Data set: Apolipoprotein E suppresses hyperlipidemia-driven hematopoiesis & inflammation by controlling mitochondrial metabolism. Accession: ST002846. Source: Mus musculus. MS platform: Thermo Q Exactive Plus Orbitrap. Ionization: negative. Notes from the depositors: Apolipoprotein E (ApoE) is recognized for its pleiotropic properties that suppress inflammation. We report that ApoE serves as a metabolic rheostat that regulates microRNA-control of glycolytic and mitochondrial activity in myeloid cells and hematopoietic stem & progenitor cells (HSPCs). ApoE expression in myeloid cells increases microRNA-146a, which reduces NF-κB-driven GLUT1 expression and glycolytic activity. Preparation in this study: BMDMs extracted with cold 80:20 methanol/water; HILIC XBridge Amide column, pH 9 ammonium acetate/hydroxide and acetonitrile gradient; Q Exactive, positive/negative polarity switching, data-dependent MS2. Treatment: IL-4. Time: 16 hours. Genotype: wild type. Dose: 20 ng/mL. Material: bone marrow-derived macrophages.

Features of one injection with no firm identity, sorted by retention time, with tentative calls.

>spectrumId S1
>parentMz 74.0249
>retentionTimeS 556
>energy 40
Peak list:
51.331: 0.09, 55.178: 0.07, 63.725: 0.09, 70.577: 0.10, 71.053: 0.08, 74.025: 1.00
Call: The ion is C2H4NO2-. May be an in-source fragment.

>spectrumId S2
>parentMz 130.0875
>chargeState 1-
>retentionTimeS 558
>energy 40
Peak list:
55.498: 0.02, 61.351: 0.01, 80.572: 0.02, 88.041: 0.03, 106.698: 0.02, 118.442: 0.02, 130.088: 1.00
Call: The ion is C6H12NO2-. This scan alone may not settle the call.

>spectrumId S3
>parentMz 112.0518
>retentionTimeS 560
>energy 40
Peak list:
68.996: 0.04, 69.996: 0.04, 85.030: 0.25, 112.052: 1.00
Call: Best ion formula, uncertain: C4H6N3O-.

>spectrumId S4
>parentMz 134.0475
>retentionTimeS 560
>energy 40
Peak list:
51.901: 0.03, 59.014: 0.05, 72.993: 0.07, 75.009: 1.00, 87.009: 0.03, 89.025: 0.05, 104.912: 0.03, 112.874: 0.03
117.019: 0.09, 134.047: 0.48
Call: Best ion formula, uncertain: C5H4N5-. This scan alone may not settle the call. Some main peaks are unassigned, so the spectrum may be mixed.

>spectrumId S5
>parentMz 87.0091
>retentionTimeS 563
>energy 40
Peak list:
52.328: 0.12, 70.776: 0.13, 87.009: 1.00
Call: The ion is C3H3O3-. May be an in-source fragment.

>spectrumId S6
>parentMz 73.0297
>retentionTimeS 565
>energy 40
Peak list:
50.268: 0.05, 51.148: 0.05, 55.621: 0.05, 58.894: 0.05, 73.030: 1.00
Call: Best ion formula, uncertain: C3H5O2-. May be an in-source fragment.

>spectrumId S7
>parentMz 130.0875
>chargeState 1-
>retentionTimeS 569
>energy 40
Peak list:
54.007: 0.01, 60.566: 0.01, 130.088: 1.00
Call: The ion is C6H12NO2-. This scan alone may not settle the call.

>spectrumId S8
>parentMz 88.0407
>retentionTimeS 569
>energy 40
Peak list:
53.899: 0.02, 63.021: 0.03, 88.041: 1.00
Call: The ion is C3H6NO2-. This scan alone may not settle the call.

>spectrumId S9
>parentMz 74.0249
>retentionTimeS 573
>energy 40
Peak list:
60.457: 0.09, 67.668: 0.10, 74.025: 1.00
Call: The ion is C2H4NO2-. May be an in-source fragment.

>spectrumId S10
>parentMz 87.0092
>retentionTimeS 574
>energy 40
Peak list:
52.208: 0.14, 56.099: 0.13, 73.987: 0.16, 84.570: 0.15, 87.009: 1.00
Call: Best ion formula, uncertain: C3H3O3-. May be an in-source fragment.

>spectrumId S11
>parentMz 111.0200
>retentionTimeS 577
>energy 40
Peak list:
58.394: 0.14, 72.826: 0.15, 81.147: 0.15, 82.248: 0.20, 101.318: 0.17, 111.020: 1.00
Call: Best ion formula, uncertain: C4H3N2O2-. This scan alone may not settle the call.

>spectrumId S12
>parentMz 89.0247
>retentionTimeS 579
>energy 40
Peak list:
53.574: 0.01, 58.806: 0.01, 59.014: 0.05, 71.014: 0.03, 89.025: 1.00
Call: Tentatively Glyceraldehyde, O=CC(O)CO or a related isomer (C3H6O3, [M-H]-). Confidence 0.53.
Candidates for C3H6O3 [M-H]-, with the chance of each: Lactic acid, CC(O)C(=O)O, p=30%; Glyceraldehyde, O=CC(O)CO, p=23%; none of these, p=47%
Annotated peaks: 89.025 C3H5O3- precursor; 71.014 C3H3O2- loss of H2O; 59.014 C2H3O2- loss of CH2O

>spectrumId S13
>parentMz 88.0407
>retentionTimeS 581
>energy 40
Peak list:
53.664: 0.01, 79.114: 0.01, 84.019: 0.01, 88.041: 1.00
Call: Best ion formula, uncertain: C3H6NO2-. May be an in-source fragment.

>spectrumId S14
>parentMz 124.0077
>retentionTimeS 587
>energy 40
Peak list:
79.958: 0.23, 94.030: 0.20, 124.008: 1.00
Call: Likely Taurine, NCCS(=O)(=O)O (C2H7NO3S, [M-H]-). Class: Organic sulfonic acids and derivatives. Confidence 0.74. The spectrum may be mixed.
Candidates for C2H7NO3S [M-H]-, with the chance of each: Taurine, NCCS(=O)(=O)O, p=74%; dimethylsulfamic acid, CN(C)S(=O)(=O)O, p=4%; none of these, p=22%

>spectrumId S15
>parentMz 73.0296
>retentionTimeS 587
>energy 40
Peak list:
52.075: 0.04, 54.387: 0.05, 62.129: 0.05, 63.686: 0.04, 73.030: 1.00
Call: Best ion formula, uncertain: C3H5O2-. This scan alone may not settle the call.

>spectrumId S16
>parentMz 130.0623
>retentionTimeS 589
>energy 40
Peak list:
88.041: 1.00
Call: Ion C4H8N3O2-, likely [M-H]- of C4H9N3O2; structure open. Confidence 0.82. The spectrum may be mixed.
Candidates for C4H9N3O2 [M-H]-, with the chance of each: Creatine, CN(CC(=O)O)C(=N)N, p=34%; 3-Guanidinopropionic acid, NC(N)=NCCC(=O)O, p=5%; 2-carbamimidamidopropanoic acid, CC(NC(=N)N)C(=O)O, p=3%; none of these, p=58%
Annotated peaks: 88.041 C3H6NO2- loss of CH2N2

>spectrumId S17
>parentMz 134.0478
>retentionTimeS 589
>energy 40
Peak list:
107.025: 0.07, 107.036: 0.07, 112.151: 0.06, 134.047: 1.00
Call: [M-H]- of C5H5N5; best candidate, uncertain: Adenine, Nc1nc[nH]c2ncnc1-2.

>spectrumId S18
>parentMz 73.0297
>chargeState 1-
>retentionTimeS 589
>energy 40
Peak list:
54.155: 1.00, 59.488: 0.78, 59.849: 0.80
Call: Best ion formula, uncertain: C3H5O2-. This scan alone may not settle the call. Some main peaks are unassigned, so the spectrum may be mixed.

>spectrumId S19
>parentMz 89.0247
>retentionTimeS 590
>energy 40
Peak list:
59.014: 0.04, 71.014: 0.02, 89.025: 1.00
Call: Tentatively Glyceraldehyde, O=CC(O)CO or a related isomer (C3H6O3, [M-H]-). Confidence 0.53.
Candidates for C3H6O3 [M-H]-, with the chance of each: Lactic acid, CC(O)C(=O)O, p=30%; Glyceraldehyde, O=CC(O)CO, p=23%; none of these, p=47%
Annotated peaks: 89.025 C3H5O3- precursor; 71.014 C3H3O2- loss of H2O; 59.014 C2H3O2- loss of CH2O

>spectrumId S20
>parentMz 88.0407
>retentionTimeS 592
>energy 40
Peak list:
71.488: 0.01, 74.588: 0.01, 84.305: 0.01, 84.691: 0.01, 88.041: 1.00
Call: Best ion formula, uncertain: C3H6NO2-. May be an in-source fragment.

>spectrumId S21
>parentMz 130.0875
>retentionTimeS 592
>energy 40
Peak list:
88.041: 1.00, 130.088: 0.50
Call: The ion is C6H12NO2-. This scan alone may not settle the call. Confidence 0.96. The spectrum may be mixed.
Annotated peaks: 130.088 C6H12NO2- precursor; 88.041 C3H6NO2- loss of C3H6

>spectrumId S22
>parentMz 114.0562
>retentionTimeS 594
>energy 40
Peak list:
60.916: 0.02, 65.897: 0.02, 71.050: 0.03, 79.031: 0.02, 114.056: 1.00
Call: Ion C5H8NO2-, likely [M-H]- of C5H9NO2; structure open.

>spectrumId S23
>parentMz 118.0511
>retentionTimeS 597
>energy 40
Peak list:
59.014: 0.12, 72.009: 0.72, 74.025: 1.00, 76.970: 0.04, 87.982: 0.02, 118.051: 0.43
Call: [M-H]- of C4H9NO3; best candidate, uncertain: threonine, CC(O)C(N)C(=O)O. Confidence 0.67.
Candidates for C4H9NO3 [M-H]-, with the chance of each: threonine, CC(O)C(N)C(=O)O, p=67%; none of these, p=33%
Annotated peaks: 118.051 C4H8NO3- precursor; 74.025 C2H4NO2- loss of C2H4O; 72.009 C2H2NO2- loss of C2H6O; 59.014 C2H3O2- loss of C2H5NO

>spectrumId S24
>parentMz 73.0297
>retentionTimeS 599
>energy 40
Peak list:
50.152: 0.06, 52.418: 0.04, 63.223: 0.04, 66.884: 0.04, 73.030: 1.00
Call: The ion is C3H5O2-. May be an in-source fragment.

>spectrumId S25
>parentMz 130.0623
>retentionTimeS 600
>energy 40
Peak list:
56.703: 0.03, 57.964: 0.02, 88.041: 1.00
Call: Ion C4H8N3O2-, likely [M-H]- of C4H9N3O2; structure open. This scan alone may not settle the call. Confidence 0.87. The spectrum may be mixed.
Candidates for C4H9N3O2 [M-H]-, with the chance of each: Creatine, CN(CC(=O)O)C(=N)N, p=31%; 3-Guanidinopropionic acid, NC(N)=NCCC(=O)O, p=4%; 2-carbamimidamidopropanoic acid, CC(NC(=N)N)C(=O)O, p=3%; none of these, p=62%
Annotated peaks: 88.041 C3H6NO2- loss of CH2N2
